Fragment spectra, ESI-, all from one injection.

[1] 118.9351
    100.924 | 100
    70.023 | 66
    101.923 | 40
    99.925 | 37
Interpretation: Likely inorganic or metal-containing ion. Confidence 0.80. The spectrum may be mixed. Eluted at 340 s. Collision energy 21.5.

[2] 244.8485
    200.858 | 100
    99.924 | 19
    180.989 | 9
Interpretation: Likely inorganic or metal-containing ion. This scan alone may not settle the call. Confidence 0.78. Eluted at 340 s. Collision energy 21.5.

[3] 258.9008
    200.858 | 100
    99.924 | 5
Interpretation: Likely inorganic or metal-containing ion. This scan alone may not settle the call. Confidence 0.78. Eluted at 341 s. Collision energy 21.5.

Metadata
Species: Solanum lycopersicum
MS platform: Thermo Q Exactive Plus Orbitrap
Preparation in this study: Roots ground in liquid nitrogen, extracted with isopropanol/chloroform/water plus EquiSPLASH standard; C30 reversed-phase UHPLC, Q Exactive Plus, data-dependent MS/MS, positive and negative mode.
Run details: material: roots; extract: isopropanol/chloroform/methanol lipid extraction; treatment: hypoxia (48 h waterlogging); strain: Moneymaker; method: C30 reversed phase, negative mode
Project: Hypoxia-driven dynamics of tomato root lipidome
